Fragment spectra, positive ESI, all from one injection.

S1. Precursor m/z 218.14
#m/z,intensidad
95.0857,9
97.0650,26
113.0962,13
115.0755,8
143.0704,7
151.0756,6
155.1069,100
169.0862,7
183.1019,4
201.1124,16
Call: Fragments with one fitting formula: 155.1069 C9H15O2+, 143.0704 C7H11O3+, 115.0755 C6H11O2+, 113.0962 C7H13O+, 97.0650 C6H9O+, 95.0857 C7H11+. Formula: undetermined. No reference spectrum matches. It comes off at 4.4 min.

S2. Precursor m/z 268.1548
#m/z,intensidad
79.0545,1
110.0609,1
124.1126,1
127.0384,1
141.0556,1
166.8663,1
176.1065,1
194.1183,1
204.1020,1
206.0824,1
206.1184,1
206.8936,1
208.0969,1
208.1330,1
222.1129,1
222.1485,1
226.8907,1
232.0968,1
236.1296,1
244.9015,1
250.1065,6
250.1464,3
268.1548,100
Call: Fragments with one fitting formula: 124.1126 C8H14N+, 79.0545 C6H7+. Formula: undetermined. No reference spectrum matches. It comes off at 0.7 min.

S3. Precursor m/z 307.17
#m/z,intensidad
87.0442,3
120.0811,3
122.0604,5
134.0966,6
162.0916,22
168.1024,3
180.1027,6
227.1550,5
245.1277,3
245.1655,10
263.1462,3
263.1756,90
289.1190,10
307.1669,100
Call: Fragments with one fitting formula: 134.0966 C9H12N+. Formula: undetermined. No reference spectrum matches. It comes off at 1.1 min.

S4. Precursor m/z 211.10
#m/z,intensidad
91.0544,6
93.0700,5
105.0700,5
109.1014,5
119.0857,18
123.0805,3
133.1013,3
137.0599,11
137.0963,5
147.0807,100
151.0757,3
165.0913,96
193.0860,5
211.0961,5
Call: Fragments with one fitting formula: 119.0857 C9H11+, 91.0544 C7H7+. Formula: undetermined. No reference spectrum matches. It comes off at 4.2 min.

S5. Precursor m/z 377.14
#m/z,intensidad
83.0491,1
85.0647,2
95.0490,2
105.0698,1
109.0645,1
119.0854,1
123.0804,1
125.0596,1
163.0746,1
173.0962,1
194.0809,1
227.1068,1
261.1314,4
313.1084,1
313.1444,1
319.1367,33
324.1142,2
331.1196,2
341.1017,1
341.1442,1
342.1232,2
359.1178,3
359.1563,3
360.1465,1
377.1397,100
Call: Formula: undetermined. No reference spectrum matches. It comes off at 3.4 min.

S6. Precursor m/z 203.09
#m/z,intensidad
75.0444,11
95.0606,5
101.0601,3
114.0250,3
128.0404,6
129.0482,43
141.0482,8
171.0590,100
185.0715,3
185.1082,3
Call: Fragments with one fitting formula: 95.0606 C5H7N2+, 75.0444 C3H7O2+. Formula: undetermined. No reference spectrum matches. It comes off at 3.0 min.

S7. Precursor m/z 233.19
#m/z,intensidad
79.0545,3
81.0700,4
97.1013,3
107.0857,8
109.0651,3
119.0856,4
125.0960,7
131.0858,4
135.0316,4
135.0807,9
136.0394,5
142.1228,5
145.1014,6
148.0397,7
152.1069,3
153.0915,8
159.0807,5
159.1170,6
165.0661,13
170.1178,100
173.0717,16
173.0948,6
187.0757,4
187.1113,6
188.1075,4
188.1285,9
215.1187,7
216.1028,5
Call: Fragments with one fitting formula: 159.1170 C12H15+, 145.1014 C11H13+, 135.0807 C9H11O+, 125.0960 C8H13O+, 107.0857 C8H11+. Formula: undetermined. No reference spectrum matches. It comes off at 4.0 min.

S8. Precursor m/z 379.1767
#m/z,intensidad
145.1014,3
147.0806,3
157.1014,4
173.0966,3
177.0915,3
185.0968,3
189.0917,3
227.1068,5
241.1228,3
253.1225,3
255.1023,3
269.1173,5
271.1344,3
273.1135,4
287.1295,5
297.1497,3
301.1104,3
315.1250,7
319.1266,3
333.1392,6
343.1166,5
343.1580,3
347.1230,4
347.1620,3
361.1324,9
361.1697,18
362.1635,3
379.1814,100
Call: Fragments with one fitting formula: 157.1014 C12H13+, 145.1014 C11H13+. Formula: undetermined. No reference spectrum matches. It comes off at 3.9 min.

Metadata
Source given for the study: environmental samples
Instrument: Q Exactive
Study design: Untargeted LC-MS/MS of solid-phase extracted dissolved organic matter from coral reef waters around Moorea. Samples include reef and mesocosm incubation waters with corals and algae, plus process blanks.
Extract: solid-phase extraction (PPL)
Setting: coral reef, Moorea
Material: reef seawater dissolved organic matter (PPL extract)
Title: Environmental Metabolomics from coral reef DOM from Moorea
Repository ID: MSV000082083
